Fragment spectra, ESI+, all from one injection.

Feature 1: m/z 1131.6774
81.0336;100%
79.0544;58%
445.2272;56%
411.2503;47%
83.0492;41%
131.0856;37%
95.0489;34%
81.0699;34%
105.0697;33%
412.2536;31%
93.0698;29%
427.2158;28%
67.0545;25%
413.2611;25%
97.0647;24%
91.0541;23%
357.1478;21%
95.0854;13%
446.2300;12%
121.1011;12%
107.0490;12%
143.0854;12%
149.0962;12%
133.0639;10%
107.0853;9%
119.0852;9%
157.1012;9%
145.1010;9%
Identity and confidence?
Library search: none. No formula scored well. Low-mass fragments fit 157.1012 C12H13+, 149.0962 C10H13O+, 145.1010 C11H13+, 143.0854 C11H11+, 131.0856 C10H11+, 119.0852 C9H11+, 107.0853 C8H11+, 105.0697 C8H9+, 95.0854 C7H11+, 93.0698 C7H9+, 91.0541 C7H7+, 83.0492 C5H7O+, 81.0699 C6H9+, 81.0336 C5H5O+, 79.0544 C6H7+, 67.0545 C5H7+. Often a marker: 91.0541 (benzyl or tropylium); isomers are possible. Retention 5.4 min.

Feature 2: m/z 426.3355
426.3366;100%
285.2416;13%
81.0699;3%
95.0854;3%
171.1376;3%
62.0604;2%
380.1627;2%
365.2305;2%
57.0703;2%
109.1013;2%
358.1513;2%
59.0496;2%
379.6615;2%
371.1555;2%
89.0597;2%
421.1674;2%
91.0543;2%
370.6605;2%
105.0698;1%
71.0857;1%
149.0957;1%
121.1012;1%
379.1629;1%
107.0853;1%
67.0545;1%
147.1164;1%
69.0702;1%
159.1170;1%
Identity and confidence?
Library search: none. No formula scored well. Low-mass fragments fit 159.1170 C12H15+, 147.1164 C11H15+, 109.1013 C8H13+, 107.0853 C8H11+, 105.0698 C8H9+, 95.0854 C7H11+, 91.0543 C7H7+, 89.0597 C4H9O2+, 81.0699 C6H9+, 71.0857 C5H11+, 69.0702 C5H9+, 67.0545 C5H7+, 62.0604 C2H8NO+, 59.0496 C3H7O+, 57.0703 C4H9+. Retention 5.5 min.

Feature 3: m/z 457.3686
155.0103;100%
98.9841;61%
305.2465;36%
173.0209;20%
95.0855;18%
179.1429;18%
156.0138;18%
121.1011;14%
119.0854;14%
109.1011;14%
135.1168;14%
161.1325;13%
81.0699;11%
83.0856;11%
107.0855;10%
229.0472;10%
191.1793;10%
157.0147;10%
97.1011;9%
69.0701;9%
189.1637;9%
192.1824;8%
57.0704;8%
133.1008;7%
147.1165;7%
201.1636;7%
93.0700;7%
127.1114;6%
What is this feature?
Tentative composition C30H49O3+. Much of the strong signal is not assigned to this ion. Retention 5.6 min.

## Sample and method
Source: Homo sapiens
Acquired on: Q Exactive
Study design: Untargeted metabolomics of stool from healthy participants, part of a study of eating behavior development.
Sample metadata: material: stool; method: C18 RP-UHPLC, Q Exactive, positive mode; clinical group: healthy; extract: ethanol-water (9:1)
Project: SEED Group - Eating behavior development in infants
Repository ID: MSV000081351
